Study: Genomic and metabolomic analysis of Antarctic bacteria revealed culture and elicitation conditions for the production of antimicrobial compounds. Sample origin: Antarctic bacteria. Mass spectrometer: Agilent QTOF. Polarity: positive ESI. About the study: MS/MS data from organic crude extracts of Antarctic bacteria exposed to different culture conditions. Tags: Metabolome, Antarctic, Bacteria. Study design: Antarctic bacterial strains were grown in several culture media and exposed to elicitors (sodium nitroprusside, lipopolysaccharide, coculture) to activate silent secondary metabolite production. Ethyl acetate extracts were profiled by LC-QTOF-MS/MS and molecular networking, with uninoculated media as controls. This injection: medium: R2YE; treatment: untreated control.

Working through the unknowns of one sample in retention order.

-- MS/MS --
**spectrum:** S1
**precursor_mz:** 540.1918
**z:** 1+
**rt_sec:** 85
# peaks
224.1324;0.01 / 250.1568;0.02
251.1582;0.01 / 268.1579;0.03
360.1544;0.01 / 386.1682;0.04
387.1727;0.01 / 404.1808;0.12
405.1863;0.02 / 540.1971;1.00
C25H31N3NaO9+; most likely C25H31N3O9 as [M+Na]+. No structure assigned. Another ion of the same compound would help confirm this.

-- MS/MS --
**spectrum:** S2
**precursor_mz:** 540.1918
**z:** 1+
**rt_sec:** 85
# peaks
97.0743;0.11 / 126.0913;0.07 = C7H12NO+
152.0814;0.10 = C7H10N3O+ / 224.1376;0.49
250.1541;0.81 / 251.1518;0.10
268.1626;1.00 / 269.1640;0.18
289.1006;0.10 / 360.1489;0.07
Ion formula probably C25H31N3NaO9+. Another ion of the same compound would help confirm this.

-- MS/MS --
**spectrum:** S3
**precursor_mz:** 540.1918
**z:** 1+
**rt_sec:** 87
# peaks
82.0658;0.02 = C5H8N+ / 233.0842;0.01
250.1525;0.02 / 269.1593;0.02
279.1379;0.01 = C19H19O2+ / 289.0972;0.01
386.1686;0.08 / 404.1792;0.13
405.1821;0.02 / 540.1966;1.00 = C25H31N3NaO9+ (precursor)
C25H31N3NaO9+; most likely C25H31N3O9 as [M+Na]+. No structure assigned. Another ion of the same compound would help confirm this.

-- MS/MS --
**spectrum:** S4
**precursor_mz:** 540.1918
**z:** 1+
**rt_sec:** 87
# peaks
152.0808;0.12 = C7H10N3O+ / 224.1360;0.70 = C9H19N3NaO2+
232.1370;0.14 / 250.1533;0.71
251.1532;0.10 / 268.1618;1.00 = C11H23N3NaO3+
269.1643;0.24 / 289.1024;0.11
360.1540;0.14 / 404.1745;0.10
C25H31N3NaO9+; most likely C25H31N3O9 as [M+Na]+. No structure assigned. Another ion of the same compound would help confirm this.

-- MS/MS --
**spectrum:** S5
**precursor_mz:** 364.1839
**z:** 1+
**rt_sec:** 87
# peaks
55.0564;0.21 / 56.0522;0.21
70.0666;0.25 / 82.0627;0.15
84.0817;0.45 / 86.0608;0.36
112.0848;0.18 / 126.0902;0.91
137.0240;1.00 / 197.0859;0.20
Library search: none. No formula scored well. Fragments with one fitting formula: 86.0608 C4H8NO+, 84.0817 C5H10N+. Possible markers: 84.0817 (lysine or pipecolate immonium).

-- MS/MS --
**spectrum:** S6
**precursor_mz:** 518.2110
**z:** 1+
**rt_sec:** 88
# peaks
152.0966;0.06 / 194.0755;0.10 = C5H12N3O5+
287.1712;0.05 / 346.1702;0.04
364.1824;0.38 / 365.1866;0.04
382.1828;0.05 / 500.2050;0.80 = C25H30N3O8+ loss of H2O
501.2001;0.23 / 518.2111;1.00 = C25H32N3O9+ (precursor)
C25H32N3O9+; most likely C25H31N3O9 as [M+H]+. No structure assigned. A better scan would help confirm this.
Candidates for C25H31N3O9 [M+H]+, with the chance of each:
  O=C(O)CCC(=O)N(CCCCNC(=O)c1cccc(O)c1O)CCCNC(=O)c1cccc(O)c1O (13%)
  other (87%)

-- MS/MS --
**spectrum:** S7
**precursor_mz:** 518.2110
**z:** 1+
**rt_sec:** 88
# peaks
154.0842;0.37 = C8H12NO2+ / 194.0791;0.22 = C10H12NO3+
211.1057;0.11 = C10H15N2O3+ / 228.1697;0.16 = C11H22N3O2+
364.1846;1.00 = C18H26N3O5+ loss of C7H6O4 / 365.1850;0.26
382.1937;0.19 / 383.1952;0.13 = C22H27N2O4+ loss of C3H5NO5
500.2016;0.59 = C25H30N3O8+ loss of H2O / 501.1973;0.29
C25H32N3O9+; most likely C25H31N3O9 as [M+H]+. No structure assigned.
Candidates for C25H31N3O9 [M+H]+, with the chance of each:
  O=C(O)CCC(=O)N(CCCCNC(=O)c1cccc(O)c1O)CCCNC(=O)c1cccc(O)c1O (21%)
  other (79%)

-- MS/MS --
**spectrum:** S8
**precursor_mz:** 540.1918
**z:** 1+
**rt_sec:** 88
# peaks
250.1505;0.04 = C11H21N3NaO2+ / 268.1598;0.01 = C11H23N3NaO3+
315.1080;0.03 / 386.1708;0.11
387.1601;0.01 / 396.1550;0.01
404.1698;0.12 / 405.1862;0.07
406.2009;0.03 = C23H29NNaO4+ loss of C2H2N2O5 / 540.1947;1.00 = C25H31N3NaO9+ (precursor)
C25H31N3NaO9+; most likely C25H31N3O9 as [M+Na]+. No structure assigned. Another ion of the same compound would help confirm this.

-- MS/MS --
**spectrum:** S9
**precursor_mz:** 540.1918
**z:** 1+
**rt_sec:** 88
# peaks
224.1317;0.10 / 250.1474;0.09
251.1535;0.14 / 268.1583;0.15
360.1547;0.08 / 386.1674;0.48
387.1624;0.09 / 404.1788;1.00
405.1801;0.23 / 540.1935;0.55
C25H31N3NaO9+; most likely C25H31N3O9 as [M+Na]+. No structure assigned. Another ion of the same compound would help confirm this.

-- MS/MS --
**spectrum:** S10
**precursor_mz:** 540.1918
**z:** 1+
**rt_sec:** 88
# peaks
97.0715;0.07 / 137.0190;0.09
152.0784;0.08 = C5H11N3NaO+ / 180.1110;0.07
224.1370;0.49 / 250.1520;0.68
268.1596;1.00 = C11H23N3NaO3+ / 315.1210;0.10
360.1462;0.08 / 404.1719;0.09
C25H31N3NaO9+; most likely C25H31N3O9 as [M+Na]+. No structure assigned. Another ion of the same compound would help confirm this.

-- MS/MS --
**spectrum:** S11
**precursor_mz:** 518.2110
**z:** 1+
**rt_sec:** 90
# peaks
136.9931;0.08 / 159.9991;0.05 = C3H2N3O5+
194.0404;0.06 = C4H8N3O6+ / 228.1325;0.07 = C10H18N3O3+
364.1525;0.63 / 365.1561;0.06
382.1618;0.13 / 500.1763;1.00
501.1764;0.31 / 502.1835;0.07 = C24H28N3O9+ loss of CH4
C25H32N3O9+; most likely C25H31N3O9 as [M+H]+. No structure assigned. A better scan would help confirm this.
Candidates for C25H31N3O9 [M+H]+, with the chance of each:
  O=C(O)CCC(=O)N(CCCCNC(=O)c1cccc(O)c1O)CCCNC(=O)c1cccc(O)c1O (13%)
  other (87%)

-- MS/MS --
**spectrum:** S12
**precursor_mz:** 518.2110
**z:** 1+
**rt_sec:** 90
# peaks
126.0575;0.20 / 154.0531;0.59
194.0441;0.25 = C9H8NO4+ / 211.0709;0.19 = C9H11N2O4+
228.1349;0.33 / 364.1545;1.00 = C22H22NO4+ loss of C3H10N2O5
365.1547;0.15 / 382.1734;0.38 = C21H24N3O4+ loss of C4H8O5
500.1731;0.87 / 501.1755;0.44
C25H32N3O9+; most likely C25H31N3O9 as [M+H]+. No structure assigned. A better scan would help confirm this.
Candidates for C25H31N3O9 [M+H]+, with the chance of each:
  O=C(O)CCC(=O)N(CCCCNC(=O)c1cccc(O)c1O)CCCNC(=O)c1cccc(O)c1O (13%)
  other (87%)

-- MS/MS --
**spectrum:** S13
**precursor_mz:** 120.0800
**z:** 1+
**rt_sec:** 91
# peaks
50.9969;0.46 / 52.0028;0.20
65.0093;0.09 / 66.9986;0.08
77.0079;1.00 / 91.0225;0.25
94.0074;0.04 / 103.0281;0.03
Ion formula probably C8H10N+. A better scan would help confirm this. Some main peaks are unassigned, so the spectrum may be mixed.

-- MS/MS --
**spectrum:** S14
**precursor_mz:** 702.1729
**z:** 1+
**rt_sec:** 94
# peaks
224.0516;0.45 = C5H10N3O7+ / 238.0683;0.51
256.0788;0.17 / 447.1038;0.58
448.1002;0.15 / 461.1362;0.15
479.1219;0.37 = C28H19N2O6+ / 479.1382;0.21
566.1627;0.14 / 702.1770;1.00 = C31H32N3O16+ (precursor)
C31H32N3O16+; most likely C31H31N3O16 as [M+H]+. No structure assigned. A better scan would help confirm this.
Candidates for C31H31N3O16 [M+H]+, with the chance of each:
  COC(=O)C(COC(=O)C(COC(=O)C(CO)NC(=O)c1cccc(O)c1O)NC(=O)c1cccc(O)c1O)NC(=O)c1cccc(O)c1O (in silico) (18%)
  other (82%)

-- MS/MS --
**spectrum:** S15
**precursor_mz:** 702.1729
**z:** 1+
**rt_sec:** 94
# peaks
206.0445;0.33 = C10H8NO4+ / 224.0541;0.79 = C10H10NO5+
238.0697;1.00 = C11H12NO5+ / 239.0719;0.18
242.0529;0.18 / 242.0692;0.17
256.0793;0.34 / 447.1014;0.40
448.1140;0.22 / 461.1139;0.35
Ion formula probably C31H32N3O16+.
Candidates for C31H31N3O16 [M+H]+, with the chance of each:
  COC(=O)C(COC(=O)C(COC(=O)C(CO)NC(=O)c1cccc(O)c1O)NC(=O)c1cccc(O)c1O)NC(=O)c1cccc(O)c1O (in silico) (11%)
  COc1c(O)cccc1C(=O)NC(COC(=O)C(COC(=O)C(CO)NC(=O)c1cccc(O)c1O)NC(=O)c1cccc(O)c1O)C(=O)O (in silico) (3%)
  other (86%)

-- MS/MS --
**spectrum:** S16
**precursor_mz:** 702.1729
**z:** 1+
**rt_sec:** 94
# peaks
60.0436;0.13 = C2H6NO+ / 123.0463;0.08
137.0213;0.27 / 178.0468;0.15
196.0568;0.09 = C4H10N3O6+ / 206.0401;0.19 = C5H8N3O6+
224.0564;0.24 = C10H10NO5+ / 226.0627;0.12
238.0681;1.00 / 239.0749;0.06 = C8H15O8+
C31H32N3O16+; most likely C31H31N3O16 as [M+H]+. No structure assigned.
Candidates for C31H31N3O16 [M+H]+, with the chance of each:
  COC(=O)C(COC(=O)C(COC(=O)C(CO)NC(=O)c1cccc(O)c1O)NC(=O)c1cccc(O)c1O)NC(=O)c1cccc(O)c1O (in silico) (22%)
  other (78%)

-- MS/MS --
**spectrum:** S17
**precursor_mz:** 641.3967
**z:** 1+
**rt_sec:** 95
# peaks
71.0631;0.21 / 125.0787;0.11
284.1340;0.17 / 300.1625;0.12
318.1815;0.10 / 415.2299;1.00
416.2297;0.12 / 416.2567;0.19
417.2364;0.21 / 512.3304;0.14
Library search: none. No formula scored well.

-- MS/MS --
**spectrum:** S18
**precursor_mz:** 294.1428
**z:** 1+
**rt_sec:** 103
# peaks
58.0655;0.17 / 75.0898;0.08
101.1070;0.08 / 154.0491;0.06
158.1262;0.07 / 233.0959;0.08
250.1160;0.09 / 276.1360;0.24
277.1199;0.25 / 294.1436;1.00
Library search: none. Ranked ion formulas (unconfirmed): C14H20N3O4+, score 0.88. The first would be C14H19N3O4 as [M+H]+. If C14H20N3O4+: fragments: 277.1199 C14H17N2O4+, 276.1360 C14H18N3O3+, 250.1160 C12H16N3O3+, 154.0491 C7H8NO3+, 101.1070 C5H13N2+, 75.0898 C3H11N2+, 58.0655 C3H8N+.

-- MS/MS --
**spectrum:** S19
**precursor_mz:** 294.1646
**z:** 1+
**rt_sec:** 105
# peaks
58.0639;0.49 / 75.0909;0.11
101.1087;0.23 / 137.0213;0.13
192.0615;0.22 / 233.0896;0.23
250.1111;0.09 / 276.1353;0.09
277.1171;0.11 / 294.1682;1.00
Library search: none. No formula scored well. Fragments with one fitting formula: 75.0909 C3H11N2+, 58.0639 C3H8N+.

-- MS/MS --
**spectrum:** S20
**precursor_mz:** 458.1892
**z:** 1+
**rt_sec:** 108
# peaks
56.0499;0.16 = C3H6N+ / 57.0330;0.12 = C3H5O+
58.0686;0.14 / 69.0670;0.21
72.0772;0.13 / 84.0433;0.18 = C4H6NO+
86.0973;0.62 = C5H12N+ / 103.1238;0.46 = C5H15N2+
137.0239;1.00 = C7H5O3+ / 144.0776;0.21
C23H28N3O7+; most likely C23H27N3O7 as [M+H]+. No structure assigned. A better scan would help confirm this.
Candidates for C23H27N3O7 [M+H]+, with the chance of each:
  CC1OC(c2cccc(O)c2O)=NC1C(=O)NCCCCCNC(=O)c1cccc(O)c1O (in silico) (17%)
  other (83%)

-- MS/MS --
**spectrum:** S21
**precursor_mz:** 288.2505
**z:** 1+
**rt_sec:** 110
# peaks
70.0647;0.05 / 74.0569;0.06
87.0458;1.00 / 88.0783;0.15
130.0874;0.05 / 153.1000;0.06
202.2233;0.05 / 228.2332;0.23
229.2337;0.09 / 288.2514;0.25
Ion formula probably C16H34NO3+. Some main peaks are unassigned, so the spectrum may be mixed.

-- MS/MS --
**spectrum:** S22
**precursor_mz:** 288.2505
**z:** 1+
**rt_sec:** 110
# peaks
55.0533;0.18 = C4H7+ / 57.0712;0.43 = C4H9+
58.0643;0.16 = C3H8N+ / 70.0667;0.40
77.0377;0.15 = C6H5+ / 87.0453;1.00 = C4H7O2+
88.0756;0.16 = C4H10NO+ / 116.0685;0.13
130.0620;0.15 / 135.9850;0.12
Composition C16H34NO3+; not identified further. A better scan would help confirm this.

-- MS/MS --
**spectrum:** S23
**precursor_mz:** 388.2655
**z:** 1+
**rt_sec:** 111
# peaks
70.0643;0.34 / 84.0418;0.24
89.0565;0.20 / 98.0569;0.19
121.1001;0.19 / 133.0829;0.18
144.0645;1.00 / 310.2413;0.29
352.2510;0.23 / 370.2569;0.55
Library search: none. No formula scored well. Mass differences fit H2O to 370.2569. Fragments with one fitting formula: 70.0643 C4H8N+. Possible markers: 70.0643 (proline immonium).

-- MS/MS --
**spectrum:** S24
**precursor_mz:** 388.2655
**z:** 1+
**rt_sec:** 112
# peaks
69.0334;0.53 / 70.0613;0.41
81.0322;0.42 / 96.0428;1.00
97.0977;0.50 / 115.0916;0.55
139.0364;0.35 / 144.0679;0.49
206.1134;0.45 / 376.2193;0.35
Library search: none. No formula scored well.

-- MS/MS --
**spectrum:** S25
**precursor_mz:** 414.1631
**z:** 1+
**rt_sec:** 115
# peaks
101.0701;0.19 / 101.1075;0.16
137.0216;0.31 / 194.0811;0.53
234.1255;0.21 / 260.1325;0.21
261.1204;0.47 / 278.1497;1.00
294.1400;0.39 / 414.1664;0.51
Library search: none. No formula scored well. Fragments with one fitting formula: 101.1075 C5H13N2+, 101.0701 C4H9N2O+.

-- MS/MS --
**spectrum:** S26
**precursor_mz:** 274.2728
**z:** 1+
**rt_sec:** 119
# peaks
57.0686;1.00 = C4H9+ / 67.0544;0.20 = C5H7+
69.0717;0.56 / 70.0658;0.82 = C4H8N+
71.0851;0.19 = C5H11+ / 72.0777;0.19
81.0292;0.23 / 106.0836;0.20
145.0642;0.17 / 158.0918;0.20
Composition C16H36NO2+; not identified further. Class: Fatty Acyls.
Candidates, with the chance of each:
  Methyl pentadecanoate, CCCCCCCCCCCCCCC(=O)OC as [M+NH4]+ (30%)
  Lauryldiethanolamine, CCCCCCCCCCCCN(CCO)CCO as [M+H]+ (6%)
  Octyl octanoate, CCCCCCCCOC(=O)CCCCCCC as [M+NH4]+ (5%)
  other (59%)

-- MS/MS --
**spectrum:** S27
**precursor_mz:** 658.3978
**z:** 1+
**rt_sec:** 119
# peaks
341.2056;0.10 = C17H29N2O5+ / 405.2342;0.17
406.2332;0.08 = C21H32N3O5+ / 406.2489;0.07
509.2913;0.09 / 527.3046;0.14
528.3027;0.10 / 640.3872;0.15 = C31H54N5O9+ loss of H2O
641.3922;0.11 / 658.4062;1.00 = C31H56N5O10+ (precursor)
Ion formula probably C31H56N5O10+. Another ion of the same compound would help confirm this.

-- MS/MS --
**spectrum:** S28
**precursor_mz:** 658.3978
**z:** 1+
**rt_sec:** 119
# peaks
72.0818;0.20 = C4H10N+ / 254.1750;0.26 = C14H24NO3+
256.1250;0.24 = C6H18N5O6+ / 274.1366;0.28
341.2073;0.25 / 405.2303;1.00 = C17H33N4O7+
406.2336;0.24 / 640.3943;0.27 = C31H54N5O9+ loss of H2O
641.3886;0.22 / 658.3978;0.18 = C31H56N5O10+ (precursor)
Ion formula probably C31H56N5O10+. Another ion of the same compound would help confirm this.

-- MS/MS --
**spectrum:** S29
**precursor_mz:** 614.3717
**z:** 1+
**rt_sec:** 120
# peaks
318.2038;0.14 / 384.2167;0.07
405.2329;0.45 / 406.2361;0.12
465.2696;0.10 / 483.2792;0.22
484.2841;0.07 / 596.3677;0.26 = C29H50N5O8+ loss of H2O
597.3794;0.08 / 614.3801;1.00 = C29H52N5O9+ (precursor)
C29H52N5O9+; most likely C29H51N5O9 as [M+H]+. No structure assigned.
Candidates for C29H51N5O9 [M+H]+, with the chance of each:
  Stephensiolide B, CCCCCCCC(=O)NC1C(=O)NC(CO)C(=O)NC(CO)C(=O)NC(C(C)C)C(=O)NC(C(C)CC)C(=O)OC1C (15%)
  other (85%)

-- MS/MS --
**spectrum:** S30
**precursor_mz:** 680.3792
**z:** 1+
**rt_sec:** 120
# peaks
313.1506;0.09 / 445.2036;0.03
528.2775;0.02 / 552.2505;0.02 = C24H39N3NaO10+ loss of C7H16N2
567.3031;0.02 / 607.3275;0.02
634.8256;0.05 / 662.3690;0.02 = C31H53N5NaO9+ loss of H2O
664.3970;0.03 / 680.3857;1.00 = C31H55N5NaO10+ (precursor)
Ion formula probably C31H55N5NaO10+. A better scan would help confirm this.

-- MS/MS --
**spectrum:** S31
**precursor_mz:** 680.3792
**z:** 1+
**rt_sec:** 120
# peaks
140.0620;0.08 / 242.2787;0.11
299.2023;0.07 / 333.2125;0.11
405.2279;0.06 / 408.9449;0.11
434.2083;0.11 / 546.2626;0.20 = C27H41NNaO9+ loss of C4H14N4O
579.3257;0.16 / 680.3814;1.00 = C31H55N5NaO10+ (precursor)
Ion formula probably C31H55N5NaO10+. A better scan would help confirm this.

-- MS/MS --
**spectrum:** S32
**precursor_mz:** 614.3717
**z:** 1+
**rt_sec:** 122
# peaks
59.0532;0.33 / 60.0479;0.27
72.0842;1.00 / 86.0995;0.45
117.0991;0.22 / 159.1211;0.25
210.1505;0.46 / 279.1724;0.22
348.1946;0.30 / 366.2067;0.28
Ion formula probably C29H52N5O9+. A better scan would help confirm this.

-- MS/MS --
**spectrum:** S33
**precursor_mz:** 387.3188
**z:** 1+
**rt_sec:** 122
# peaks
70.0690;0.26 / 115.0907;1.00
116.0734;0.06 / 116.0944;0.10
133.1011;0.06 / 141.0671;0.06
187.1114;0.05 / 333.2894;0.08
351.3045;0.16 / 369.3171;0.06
Ion formula probably C21H43N2O4+. A better scan would help confirm this. Some main peaks are unassigned, so the spectrum may be mixed.

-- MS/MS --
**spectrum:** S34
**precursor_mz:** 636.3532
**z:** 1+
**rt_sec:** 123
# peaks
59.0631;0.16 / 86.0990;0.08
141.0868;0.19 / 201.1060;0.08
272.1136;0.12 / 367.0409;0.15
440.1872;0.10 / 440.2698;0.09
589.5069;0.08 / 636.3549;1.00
C29H51N5NaO9+; most likely C29H51N5O9 as [M+Na]+. No structure assigned. Another ion of the same compound would help confirm this.
